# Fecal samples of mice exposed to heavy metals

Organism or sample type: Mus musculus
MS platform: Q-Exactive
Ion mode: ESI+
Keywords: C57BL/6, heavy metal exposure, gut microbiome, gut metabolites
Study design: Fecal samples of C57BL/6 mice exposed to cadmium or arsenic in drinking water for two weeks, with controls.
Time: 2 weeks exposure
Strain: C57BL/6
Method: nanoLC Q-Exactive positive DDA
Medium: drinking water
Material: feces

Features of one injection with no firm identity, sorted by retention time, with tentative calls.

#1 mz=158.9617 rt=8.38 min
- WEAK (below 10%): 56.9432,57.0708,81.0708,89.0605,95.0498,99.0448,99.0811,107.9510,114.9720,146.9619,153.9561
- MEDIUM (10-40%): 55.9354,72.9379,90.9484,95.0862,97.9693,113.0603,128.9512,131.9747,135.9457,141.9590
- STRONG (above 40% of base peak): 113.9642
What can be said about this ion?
Likely inorganic or metal-containing ion. Confidence 0.80.

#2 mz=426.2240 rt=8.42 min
- WEAK (below 10%): 72.0816 [C4H10N+],84.0451 [C4H6NO+],84.0815 [C5H10N+],86.0972 [C5H12N+],110.0719 [C5H8N3+],116.0711 [C5H10NO2+],120.0812 [C8H10N+],130.0867 [C6H12NO2+],156.0772 [C6H10N3O2+],177.0550 [C10H9O3+],181.0498 [C9H9O4+],209.0925 [C10H13N2O3+],213.1238 [C10H17N2O3+],226.1193 [C10H16N3O3+],318.2182 [C18H28N3O2+],380.2202 [C19H30N3O5+],382.2345 [C19H32N3O5+],384.2140 [C18H30N3O6+],408.2134 [C20H30N3O6+]
- MEDIUM (10-40%): 70.0660 [C4H8N+],362.2084 [C19H28N3O4+]
- STRONG (above 40% of base peak): 426.2246 [C20H32N3O7+ precursor]
What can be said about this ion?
C20H32N3O7+; most likely C20H31N3O7 as [M+H]+. No structure assigned. Confidence 0.74.

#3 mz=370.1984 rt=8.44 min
- WEAK (below 10%): 87.0560 [C3H7N2O+],88.0400 [C3H6NO2+],91.0582,110.0718 [C5H8N3+],116.0711 [C5H10NO2+],118.0867 [C5H12NO2+],129.1027 [C6H13N2O+],130.0866 [C6H12NO2+],147.1132 [C6H15N2O2+],156.0771 [C6H10N3O2+],172.0721 [C6H10N3O3+],209.0927 [C10H13N2O3+],226.1554 [C11H20N3O2+],285.0106,326.2086 [C16H28N3O4+]
- MEDIUM (10-40%): 70.0660 [C4H8N+],72.0816 [C4H10N+],84.0815 [C5H10N+],86.0972 [C5H12N+],244.1661 [C11H22N3O3+],324.1927 [C16H26N3O4+]
- STRONG (above 40% of base peak): 370.1980 [C17H28N3O6+ precursor]
What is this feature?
Tentative composition C17H28N3O6+. Confidence 0.59.

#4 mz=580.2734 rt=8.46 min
- WEAK (below 10%): 72.0816 [C4H10N+],84.0815 [C5H10N+],85.0292 [C4H5O2+],86.0972 [C5H12N+],171.1132,209.1043 [C9H13N4O2+],213.1237 [C10H17N2O3+],219.0881,231.0983 [C9H15N2O5+],251.1145,304.1776,332.1720,350.1832
- MEDIUM (10-40%): 70.0660 [C4H8N+],110.0718 [C5H8N3+],116.0711 [C5H10NO2+],322.1882,447.2000 [C20H27N6O6+],465.2104 [C20H29N6O7+]
- STRONG (above 40% of base peak): 152.0822 [C7H10N3O+],180.0771 [C8H10N3O2+],237.0986
What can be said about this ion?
Tentative composition C25H38N7O9+. Confidence 0.59.
Structure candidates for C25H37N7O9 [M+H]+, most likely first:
  CC(=O)NC(Cc1cnc[nH]1)C(=O)N1CCCC1C(=O)NC(C)(C)C(=O)NC(CCC(=O)O)C(=O)NC(C)C(=O)O (in silico) (11%)
  not listed (89%)

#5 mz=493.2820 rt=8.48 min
- WEAK (below 10%): 86.0971 [C5H12N+],110.0718 [C5H8N3+],116.0711 [C5H10NO2+],129.1390 [C7H17N2+],419.1973 [C25H27N2O4+]
- MEDIUM (10-40%): 70.0660 [C4H8N+],84.0815 [C5H10N+],98.0970 [C6H12N+],100.0763 [C5H10NO+],112.1126 [C7H14N+],155.1182 [C8H15N2O+],169.1339 [C9H17N2O+],214.1918 [C11H24N3O+],229.2027 [C11H25N4O+],251.0707 [C16H11O3+],265.0865 [C17H13O3+],322.1445 [C20H20NO3+],348.1234 [C21H18NO4+],422.2083 [C24H28N3O4+],475.2719 [C28H35N4O3+],476.2560 [C28H34N3O4+]
- STRONG (above 40% of base peak): 493.2824 [C28H37N4O4+ precursor]
Identity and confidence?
Tentatively O=C1C2c3cc(ccc3OC2c2ccc(O)cc2)C2CC(O)=NCCCN1CCCCNCCCN2 or a related isomer (C28H36N4O4, [M+H]+). Confidence 0.51.
Structure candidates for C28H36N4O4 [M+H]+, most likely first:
  O=C1C2c3cc(ccc3OC2c2ccc(O)cc2)C2CC(O)=NCCCN1CCCCNCCCN2 (33%)
  O=C1CC2NCCCNCCCCN(CCCN1)C(=O)C=Cc1ccc(O)c(c1)Oc1ccc2cc1 (13%)
  O=C1CC2NCCCNCCCCN(CCCN1)C(=O)C1c3c(cccc32)OC1c1ccc(O)cc1 (5%)
  not listed (49%)

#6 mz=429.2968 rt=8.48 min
- WEAK (below 10%): 215.1396 [C10H19N2O3+],217.1184 [C9H17N2O4+]
- MEDIUM (10-40%): 84.0452 [C4H6NO+],84.0816 [C5H10N+],86.0972 [C5H12N+],110.0719,114.0667,116.0712 [C5H10NO2+],130.0867 [C6H12NO2+],149.0748,152.0570,156.0769,179.0313 [C4H7N2O6+],358.2386 [C22H32NO3+],393.2762 [C22H37N2O4+],412.1037
- STRONG (above 40% of base peak): 70.0660 [C4H8N+],72.0816 [C4H10N+],300.0515,375.2650 [C22H35N2O3+],411.2866 [C22H39N2O5+],429.2965 [C22H41N2O6+ precursor]
Annotation?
C22H41N2O6+; most likely C22H40N2O6 as [M+H]+. No structure assigned. Confidence 0.76.

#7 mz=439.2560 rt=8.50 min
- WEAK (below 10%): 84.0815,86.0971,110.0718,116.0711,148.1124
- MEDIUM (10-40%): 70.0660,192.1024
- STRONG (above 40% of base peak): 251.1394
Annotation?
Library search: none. Ranked ion formulas (unconfirmed): C21H35N4O6+, score 0.18. Small ions: 148.1124 C10H14N+, 116.0711 C5H10NO2+, 84.0815 C5H10N+, 70.0660 C4H8N+.

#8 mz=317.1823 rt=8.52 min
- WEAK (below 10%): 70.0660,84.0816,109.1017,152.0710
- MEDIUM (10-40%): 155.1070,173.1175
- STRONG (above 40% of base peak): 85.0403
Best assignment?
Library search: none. Ranked ion formulas (unconfirmed): C13H25N4O5+, score 0.56. If right, neutral C13H24N4O5, [M+H]+. Assuming C13H25N4O5+: assigned ions: 173.1175 C9H17O3+, 155.1070 C9H15O2+, 109.1017 C8H13+, 85.0403 C3H5N2O+, 84.0816 C5H10N+, 70.0660 C4H8N+.

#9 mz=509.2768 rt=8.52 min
- WEAK (below 10%): 72.0816 [C4H10N+],86.0971 [C5H12N+],110.0718 [C5H8N3+],112.1125 [C7H14N+],171.1496 [C9H19N2O+],185.0562 [C7H9N2O4+],203.0667 [C7H11N2O5+],212.1762 [C11H22N3O+],231.0616,435.1925 [C25H27N2O5+]
- MEDIUM (10-40%): 70.0659 [C4H8N+],84.0815 [C5H10N+],98.0970 [C6H12N+],100.0762 [C5H10NO+],116.0710 [C5H10NO2+],129.1389 [C7H17N2+],155.1181 [C8H15N2O+],169.1338 [C9H17N2O+],214.1918 [C11H24N3O+],509.2781 [C28H37N4O5+ precursor]
- STRONG (above 40% of base peak): 136.0759 [C8H10NO+],229.2026 [C11H25N4O+]
Identity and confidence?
C28H37N4O5+; most likely C28H36N4O5 as [M+H]+. No structure assigned. A better scan would help confirm this. Confidence 0.90.

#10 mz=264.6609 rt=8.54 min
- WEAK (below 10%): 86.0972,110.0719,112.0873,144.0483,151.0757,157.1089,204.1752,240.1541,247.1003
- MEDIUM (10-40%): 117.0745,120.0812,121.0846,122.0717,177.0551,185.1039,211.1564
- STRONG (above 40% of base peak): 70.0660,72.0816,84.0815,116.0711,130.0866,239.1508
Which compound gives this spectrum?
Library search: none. No formula scored well.

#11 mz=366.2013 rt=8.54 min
- WEAK (below 10%): 72.0816 [C4H10N+],84.0452 [C4H6NO+],102.0556 [C4H8NO2+],110.0718 [C5H8N3+],130.0867 [C6H12NO2+],144.1222,156.0771 [C6H10N3O2+],186.1243 [C8H16N3O2+],245.0772,324.1567 [C15H22N3O5+]
- MEDIUM (10-40%): 70.0660 [C4H8N+],84.0815 [C5H10N+],116.0711 [C5H10NO2+],129.1027 [C6H13N2O+],147.1131 [C6H15N2O2+],171.1133 [C8H15N2O2+],204.1348 [C8H18N3O3+],317.2193,350.1353
- STRONG (above 40% of base peak): 86.0971 [C5H12N+],143.1182 [C7H15N2O+],281.1503 [C14H21N2O4+]
Best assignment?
C18H28N3O5+; most likely C18H27N3O5 as [M+H]+. No structure assigned. Confidence 0.77.

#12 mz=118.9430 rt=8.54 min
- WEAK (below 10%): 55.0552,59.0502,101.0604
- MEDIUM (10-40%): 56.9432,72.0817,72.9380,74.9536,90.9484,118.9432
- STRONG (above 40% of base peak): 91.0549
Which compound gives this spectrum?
Probably not a sample metabolite as such: iron adduct ion, FeCH3O3+. Confidence 0.97.

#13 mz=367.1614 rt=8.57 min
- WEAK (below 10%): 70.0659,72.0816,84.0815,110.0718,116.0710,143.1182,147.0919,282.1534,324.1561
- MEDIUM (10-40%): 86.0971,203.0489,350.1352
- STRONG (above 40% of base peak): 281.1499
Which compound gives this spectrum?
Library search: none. Ranked ion formulas (unconfirmed): C16H23N4O6+, score 0.84. Assuming C16H23N4O6+: fragment formulas: 350.1352 C16H20N3O6+, 324.1561 C15H22N3O5+, 281.1499 C14H21N2O4+, 147.0919 C9H11N2+, 143.1182 C7H15N2O+, 116.0710 C5H10NO2+, 86.0971 C5H12N+, 84.0815 C5H10N+, 72.0816 C4H10N+, 70.0659 C4H8N+. Losses from the precursor: NH3 to 350.1352.

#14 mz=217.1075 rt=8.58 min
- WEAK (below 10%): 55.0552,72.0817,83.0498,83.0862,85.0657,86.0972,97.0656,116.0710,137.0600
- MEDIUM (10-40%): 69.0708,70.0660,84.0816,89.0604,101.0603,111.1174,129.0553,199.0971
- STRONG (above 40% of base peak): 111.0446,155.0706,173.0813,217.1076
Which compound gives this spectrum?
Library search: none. No formula scored well. Losses from the precursor: H2O to 199.0971. Small ions: 111.1174 C8H15+, 101.0603 C5H9O2+, 89.0604 C4H9O2+, 84.0816 C5H10N+, 83.0498 C5H7O+, 72.0817 C4H10N+, 70.0660 C4H8N+, 69.0708 C5H9+, 55.0552 C4H7+.

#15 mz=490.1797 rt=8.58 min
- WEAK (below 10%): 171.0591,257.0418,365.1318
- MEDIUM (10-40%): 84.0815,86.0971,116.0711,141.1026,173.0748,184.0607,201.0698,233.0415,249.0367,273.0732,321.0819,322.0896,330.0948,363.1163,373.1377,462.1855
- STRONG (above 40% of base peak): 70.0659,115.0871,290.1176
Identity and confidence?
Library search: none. No formula scored well. Losses from the precursor: CO to 462.1855. Small ions: 116.0711 C5H10NO2+, 115.0871 C5H11N2O+, 86.0971 C5H12N+, 84.0815 C5H10N+, 70.0659 C4H8N+.
